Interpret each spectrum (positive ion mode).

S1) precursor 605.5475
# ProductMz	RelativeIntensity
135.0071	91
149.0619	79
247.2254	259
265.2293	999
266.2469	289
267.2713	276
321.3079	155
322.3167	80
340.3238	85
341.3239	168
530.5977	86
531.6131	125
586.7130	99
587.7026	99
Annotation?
Composition C39H73O4+; not identified further. A better scan would help confirm this. Much of the strong signal is not assigned to this ion. Retention time: 66.6 min.

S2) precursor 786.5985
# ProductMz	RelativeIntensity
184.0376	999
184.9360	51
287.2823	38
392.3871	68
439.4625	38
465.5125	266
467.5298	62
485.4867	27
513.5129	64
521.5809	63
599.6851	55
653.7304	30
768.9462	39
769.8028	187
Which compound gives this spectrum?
Best ion formula, uncertain: C44H85NO8P+. Likely class: Glycerophospholipids. Retention time: 66.6 min.
Fragment ions: 184.0376 C4H11NO5P+; 392.3871 C26H50NO+

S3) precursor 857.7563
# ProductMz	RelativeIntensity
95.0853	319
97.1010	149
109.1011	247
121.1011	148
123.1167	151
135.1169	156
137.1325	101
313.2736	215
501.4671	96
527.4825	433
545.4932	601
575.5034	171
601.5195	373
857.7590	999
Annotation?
Ion C55H101O6+, likely [M+H]+ of C55H100O6; structure open. Retention time: 66.8 min.
Fragment ions: 95.0853 C7H11+; 97.1010 C7H13+; 109.1011 C8H13+; 121.1011 C9H13+; 123.1167 C9H15+; 135.1169 C10H15+; 137.1325 C10H17+; 313.2736 C19H37O3+; 501.4671 C34H61O2+; 527.4825 C36H63O2+; 545.4932 C36H65O3+; 575.5034 C37H67O4+; 601.5195 C39H69O4+; 857.7590 C55H101O6+ (precursor)

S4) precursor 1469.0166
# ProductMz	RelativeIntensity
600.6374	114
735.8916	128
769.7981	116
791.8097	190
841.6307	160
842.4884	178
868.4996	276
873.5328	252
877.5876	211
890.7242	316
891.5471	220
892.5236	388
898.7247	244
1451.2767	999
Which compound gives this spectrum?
Best ion formula, uncertain: C81H148NO17P2+. Much of the strong signal is not assigned to this ion. Retention time: 66.8 min.

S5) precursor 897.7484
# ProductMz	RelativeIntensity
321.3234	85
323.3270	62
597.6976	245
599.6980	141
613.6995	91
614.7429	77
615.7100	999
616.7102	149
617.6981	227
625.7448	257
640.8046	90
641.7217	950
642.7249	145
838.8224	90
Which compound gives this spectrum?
Best ion formula, uncertain: C55H102NaO7+. A better scan would help confirm this. Retention time: 66.9 min.

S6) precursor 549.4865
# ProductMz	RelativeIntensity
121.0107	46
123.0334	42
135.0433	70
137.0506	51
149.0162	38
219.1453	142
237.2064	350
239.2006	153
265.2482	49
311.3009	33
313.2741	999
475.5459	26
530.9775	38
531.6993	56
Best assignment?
Best ion formula, uncertain: C35H65O4+. Retention time: 67.1 min.
Fragment ions: 135.0433 C8H7O2+; 239.2006 C15H27O2+; 313.2741 C19H37O3+

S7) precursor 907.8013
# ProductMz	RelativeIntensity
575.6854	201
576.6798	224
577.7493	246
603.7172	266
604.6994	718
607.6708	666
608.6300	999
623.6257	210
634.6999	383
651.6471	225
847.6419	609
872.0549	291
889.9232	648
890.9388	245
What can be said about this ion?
Best ion formula, uncertain: C55H107N2O7+. This ion alone may not settle the call. Retention time: 67.3 min.

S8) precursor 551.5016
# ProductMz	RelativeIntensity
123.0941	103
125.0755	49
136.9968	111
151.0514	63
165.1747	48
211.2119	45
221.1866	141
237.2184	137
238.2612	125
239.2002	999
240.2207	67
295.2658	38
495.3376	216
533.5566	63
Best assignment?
Best ion formula, uncertain: C35H67O4+. Retention time: 67.4 min.
Fragment ions: 239.2002 C15H27O2+

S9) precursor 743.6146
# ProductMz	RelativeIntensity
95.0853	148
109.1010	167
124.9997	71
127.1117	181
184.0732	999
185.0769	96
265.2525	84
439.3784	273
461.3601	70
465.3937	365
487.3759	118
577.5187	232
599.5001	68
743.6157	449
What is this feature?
Low-mass fragments fit 127.1117 C8H15O+, 109.1010 C8H13+, 95.0853 C7H11+. Formula candidates: C45H84NaO6+ (score 0.09, explains 93%). Retention time: 67.5 min.

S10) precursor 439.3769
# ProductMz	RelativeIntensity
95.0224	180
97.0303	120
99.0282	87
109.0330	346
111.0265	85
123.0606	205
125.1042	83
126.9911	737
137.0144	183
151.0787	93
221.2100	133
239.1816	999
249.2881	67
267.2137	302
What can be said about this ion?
Composition C27H51O4+; not identified further. A better scan would help confirm this. Much of the strong signal is not assigned to this ion. Retention time: 67.6 min.

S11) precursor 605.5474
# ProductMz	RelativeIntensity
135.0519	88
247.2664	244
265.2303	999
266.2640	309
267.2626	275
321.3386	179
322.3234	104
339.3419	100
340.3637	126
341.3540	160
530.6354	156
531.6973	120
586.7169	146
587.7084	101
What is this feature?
Composition C39H73O4+; not identified further. A better scan would help confirm this. Much of the strong signal is not assigned to this ion. Retention time: 67.7 min.

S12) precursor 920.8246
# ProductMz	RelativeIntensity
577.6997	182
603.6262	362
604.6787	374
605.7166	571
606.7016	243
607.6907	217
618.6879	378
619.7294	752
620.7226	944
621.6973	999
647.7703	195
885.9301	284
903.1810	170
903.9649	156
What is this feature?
Best ion formula, uncertain: C57H110NO7+. A better scan would help confirm this. Retention time: 67.8 min.

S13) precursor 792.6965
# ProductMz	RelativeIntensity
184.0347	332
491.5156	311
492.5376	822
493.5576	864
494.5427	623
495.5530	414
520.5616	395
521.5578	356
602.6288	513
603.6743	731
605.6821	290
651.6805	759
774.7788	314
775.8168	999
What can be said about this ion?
Best ion formula, uncertain: C49H92NO6+. The selected precursor is its M+2 isotope peak. Retention time: 67.8 min.

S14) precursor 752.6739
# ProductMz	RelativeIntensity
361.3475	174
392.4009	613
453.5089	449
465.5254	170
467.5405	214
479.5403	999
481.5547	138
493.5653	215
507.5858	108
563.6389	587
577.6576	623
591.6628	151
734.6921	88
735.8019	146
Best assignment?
Best ion formula, uncertain: C46H90NO6+. Retention time: 68.1 min.

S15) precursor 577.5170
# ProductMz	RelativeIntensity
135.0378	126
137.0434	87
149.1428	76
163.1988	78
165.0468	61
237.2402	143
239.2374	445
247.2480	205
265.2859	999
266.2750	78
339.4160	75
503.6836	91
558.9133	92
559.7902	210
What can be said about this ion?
Best ion formula, uncertain: C37H69O4+. Much of the strong signal is not assigned to this ion. Retention time: 68.3 min.

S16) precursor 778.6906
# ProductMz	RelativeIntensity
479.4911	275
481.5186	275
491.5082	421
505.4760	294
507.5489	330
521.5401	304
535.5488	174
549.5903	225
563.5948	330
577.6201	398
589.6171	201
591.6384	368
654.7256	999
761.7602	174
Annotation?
Best ion formula, uncertain: C48H92NO6+. Retention time: 68.4 min.

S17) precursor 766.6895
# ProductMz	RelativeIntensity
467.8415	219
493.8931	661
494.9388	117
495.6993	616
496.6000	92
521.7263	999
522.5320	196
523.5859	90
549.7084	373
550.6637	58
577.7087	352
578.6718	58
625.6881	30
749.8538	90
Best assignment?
Composition C47H92NO6+; not identified further. A better scan would help confirm this. Much of the strong signal is not assigned to this ion. Retention time: 68.5 min.

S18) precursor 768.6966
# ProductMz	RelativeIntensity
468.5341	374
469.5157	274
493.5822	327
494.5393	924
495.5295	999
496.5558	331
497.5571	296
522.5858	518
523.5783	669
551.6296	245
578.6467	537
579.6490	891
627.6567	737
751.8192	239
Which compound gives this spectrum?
Composition C47H92NO6+; not identified further. The selected precursor is its M+2 isotope peak. Retention time: 68.5 min.

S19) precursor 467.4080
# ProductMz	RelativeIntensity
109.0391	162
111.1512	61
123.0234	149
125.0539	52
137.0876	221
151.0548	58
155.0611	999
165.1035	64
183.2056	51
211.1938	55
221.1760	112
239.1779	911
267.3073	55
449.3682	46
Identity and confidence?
Low-mass fragments fit 151.0548 C12H7+, 109.0391 C5H5N2O+. Retention time: 68.6 min.

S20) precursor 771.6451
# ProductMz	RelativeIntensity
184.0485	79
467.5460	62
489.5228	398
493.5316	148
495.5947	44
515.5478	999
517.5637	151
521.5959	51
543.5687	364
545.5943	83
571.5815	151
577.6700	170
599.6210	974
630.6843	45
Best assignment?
Best ion formula, uncertain: C47H88NaO6+. A better scan would help confirm this. Retention time: 68.6 min.

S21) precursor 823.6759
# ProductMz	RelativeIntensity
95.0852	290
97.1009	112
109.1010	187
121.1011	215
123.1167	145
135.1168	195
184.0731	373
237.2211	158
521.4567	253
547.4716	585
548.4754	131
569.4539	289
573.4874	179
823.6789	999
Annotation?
Low-mass fragments fit 135.1168 C10H15+, 123.1167 C9H15+, 121.1011 C9H13+, 109.1010 C8H13+, 97.1009 C7H13+, 95.0852 C7H11+. Retention time: 68.8 min.

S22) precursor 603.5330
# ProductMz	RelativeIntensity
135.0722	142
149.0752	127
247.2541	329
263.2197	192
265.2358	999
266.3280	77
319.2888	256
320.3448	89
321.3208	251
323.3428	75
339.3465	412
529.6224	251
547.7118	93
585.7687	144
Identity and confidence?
Best ion formula, uncertain: C39H71O4+. Much of the strong signal is not assigned to this ion. Retention time: 68.8 min.

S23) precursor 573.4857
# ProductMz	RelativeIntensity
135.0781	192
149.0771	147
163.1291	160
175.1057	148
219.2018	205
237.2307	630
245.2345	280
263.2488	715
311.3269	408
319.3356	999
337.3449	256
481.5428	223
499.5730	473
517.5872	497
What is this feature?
Best ion formula, uncertain: C37H65O4+. Much of the strong signal is not assigned to this ion. Retention time: 68.8 min.

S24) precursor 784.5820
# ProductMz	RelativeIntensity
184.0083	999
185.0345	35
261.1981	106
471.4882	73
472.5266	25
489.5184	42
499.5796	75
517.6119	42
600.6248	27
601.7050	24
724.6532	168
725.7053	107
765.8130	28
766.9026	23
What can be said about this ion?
Best ion formula, uncertain: C44H83NO8P+. Retention time: 69.0 min.

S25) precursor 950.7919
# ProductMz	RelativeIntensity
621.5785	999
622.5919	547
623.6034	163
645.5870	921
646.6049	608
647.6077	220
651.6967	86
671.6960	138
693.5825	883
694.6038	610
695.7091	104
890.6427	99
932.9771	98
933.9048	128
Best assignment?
Best ion formula, uncertain: C57H109NO7P+. Retention time: 69.2 min.
Fragment ions: 621.5785 C40H77O4+; 622.5919 C43H76NO+; 693.5825 C42H80NO4P+•; 695.7091 C49H91O+

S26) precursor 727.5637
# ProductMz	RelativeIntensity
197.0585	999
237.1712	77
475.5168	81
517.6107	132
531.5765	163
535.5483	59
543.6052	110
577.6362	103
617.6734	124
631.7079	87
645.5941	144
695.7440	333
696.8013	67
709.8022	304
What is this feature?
Best ion formula, uncertain: C49H75O4+. Much of the strong signal is not assigned to this ion. Retention time: 69.2 min.

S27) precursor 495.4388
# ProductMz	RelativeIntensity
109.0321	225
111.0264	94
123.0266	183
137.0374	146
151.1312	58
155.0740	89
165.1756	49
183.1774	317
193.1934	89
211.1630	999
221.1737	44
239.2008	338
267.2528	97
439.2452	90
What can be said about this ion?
Composition C31H59O4+; not identified further. A better scan would help confirm this. Much of the strong signal is not assigned to this ion. Retention time: 69.5 min.

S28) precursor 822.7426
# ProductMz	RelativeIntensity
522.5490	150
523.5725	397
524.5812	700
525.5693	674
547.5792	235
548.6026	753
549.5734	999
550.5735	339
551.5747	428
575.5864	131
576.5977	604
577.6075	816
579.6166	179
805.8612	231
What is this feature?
Best ion formula, uncertain: C51H98NO6+. The selected precursor is its M+2 isotope peak. Retention time: 69.8 min.

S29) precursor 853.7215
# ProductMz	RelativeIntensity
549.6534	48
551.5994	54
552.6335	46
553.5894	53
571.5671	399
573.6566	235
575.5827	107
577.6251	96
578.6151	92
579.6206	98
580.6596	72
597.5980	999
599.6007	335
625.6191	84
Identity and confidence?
Ion C53H98NaO6+, likely [M+Na]+ of C53H98O6; structure open. A better scan would help confirm this. Retention time: 70.5 min.
Fragment ions: 553.5894 C37H77O2+; 571.5671 C36H75O4+; 577.6251 C40H81O+; 597.5980 C42H77O+

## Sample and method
Source: Papio anubis
Instrument: LTQ Orbitrap Velos (Thermo Scientific)
Preparation in this study: Lipid extraction from fetal left ventricle tissue; nanoACQUITY UPLC HSS T3 reverse-phase column, positive ESI, LTQ Orbitrap Velos, m/z 200-2000.
Run details: material: fetal cardiac tissue
Data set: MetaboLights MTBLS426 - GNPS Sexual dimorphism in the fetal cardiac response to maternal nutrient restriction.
